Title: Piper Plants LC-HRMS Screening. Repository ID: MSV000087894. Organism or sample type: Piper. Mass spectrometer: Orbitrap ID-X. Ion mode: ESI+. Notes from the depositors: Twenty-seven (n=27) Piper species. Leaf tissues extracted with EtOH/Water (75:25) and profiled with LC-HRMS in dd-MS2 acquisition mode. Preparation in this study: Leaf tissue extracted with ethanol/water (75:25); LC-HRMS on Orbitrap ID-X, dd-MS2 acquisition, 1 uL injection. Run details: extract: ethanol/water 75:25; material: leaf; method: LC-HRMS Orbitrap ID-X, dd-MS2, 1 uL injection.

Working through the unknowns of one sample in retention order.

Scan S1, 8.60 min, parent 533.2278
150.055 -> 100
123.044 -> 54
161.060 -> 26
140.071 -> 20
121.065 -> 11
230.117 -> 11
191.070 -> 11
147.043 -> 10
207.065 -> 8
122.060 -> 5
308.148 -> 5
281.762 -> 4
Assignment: Tentative composition C30H33N2O7+. Another ion of the same compound would help confirm this.
Annotated peaks: 121.065 C8H9O+ | 122.060 C7H8NO+ | 123.044 C7H7O2+ | 140.071 C7H10NO2+ | 147.043 C9H7O2+ | 150.055 C8H8NO2+ | 161.060 C10H9O2+ | 191.070 C11H11O3+ | 207.065 C11H11O4+ | 230.117 C14H16NO2+ | 308.148 C16H22NO5+

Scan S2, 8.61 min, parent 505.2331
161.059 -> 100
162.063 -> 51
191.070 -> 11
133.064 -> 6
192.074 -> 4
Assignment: Tentative composition C29H33N2O6+.
Structure candidates for C29H32N2O6 [M+H]+, most likely first: C=CCOc1cccc(C2C(=C(O)c3ccc4c(c3)CC(C)O4)C(=O)C(=O)N2CCN2CCOCC2)c1, p=0.46 | none of these, p=0.54
Annotated peaks: 133.064 C9H9O+ | 161.059 C10H9O2+ | 191.070 C11H11O3+

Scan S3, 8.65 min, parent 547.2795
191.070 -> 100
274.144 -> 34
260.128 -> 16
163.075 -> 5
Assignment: Tentative composition C32H39N2O6+.
Annotated peaks: 163.075 C10H11O2+ | 191.070 C11H11O3+ | 260.128 C15H18NO3+ | 274.144 C16H20NO3+

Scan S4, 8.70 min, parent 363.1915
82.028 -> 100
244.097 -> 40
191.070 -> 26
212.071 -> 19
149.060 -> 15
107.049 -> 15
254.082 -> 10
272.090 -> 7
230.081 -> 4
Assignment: Tentative composition C19H27N2O5+.
Annotated peaks: 82.028 C4H4NO+ | 107.049 C7H7O+ | 149.060 C9H9O2+ | 191.070 C11H11O3+ | 230.081 C13H12NO3+ | 244.097 C14H14NO3+

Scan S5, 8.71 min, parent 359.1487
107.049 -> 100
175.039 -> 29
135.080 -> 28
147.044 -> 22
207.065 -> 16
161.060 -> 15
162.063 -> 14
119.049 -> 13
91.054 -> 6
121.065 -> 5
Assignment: Tentatively COc1cc(C=CC(=O)OCCCc2ccc(O)cc2)cc(OC)c1O or a related isomer (C20H22O6, [M+H]+).
Structure candidates for C20H22O6 [M+H]+, most likely first: COc1cc(C=CC(=O)OCCCc2ccc(O)cc2)cc(OC)c1O, p=0.39 | none of these, p=0.61
Annotated peaks: 91.054 C7H7+ | 107.049 C7H7O+ | 119.049 C8H7O+ | 121.065 C8H9O+ | 135.080 C9H11O+ | 147.044 C9H7O2+ | 161.060 C10H9O2+ | 175.039 C10H7O3+ | 207.065 C11H11O4+

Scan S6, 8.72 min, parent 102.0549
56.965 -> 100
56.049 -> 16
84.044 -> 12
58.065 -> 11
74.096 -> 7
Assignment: Ion C4H8NO2+, likely [M+H]+ of C4H7NO2; structure open. Much of the strong signal is not assigned to this ion.

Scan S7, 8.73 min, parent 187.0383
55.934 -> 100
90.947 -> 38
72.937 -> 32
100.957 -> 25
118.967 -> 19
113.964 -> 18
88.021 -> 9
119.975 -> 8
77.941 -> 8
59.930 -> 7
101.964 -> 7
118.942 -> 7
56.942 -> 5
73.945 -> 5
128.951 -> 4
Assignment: Likely inorganic or metal-containing ion.

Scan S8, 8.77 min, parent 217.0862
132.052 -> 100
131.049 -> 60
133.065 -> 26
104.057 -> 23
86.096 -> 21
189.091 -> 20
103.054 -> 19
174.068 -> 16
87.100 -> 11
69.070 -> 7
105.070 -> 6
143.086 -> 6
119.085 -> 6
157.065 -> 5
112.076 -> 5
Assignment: Neutral losses: CO to 189.091. By mass alone: 143.086 C11H11+, 119.085 C9H11+, 105.070 C8H9+, 103.054 C8H7+, 86.096 C5H12N+, 69.070 C5H9+. No formula scored well. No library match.
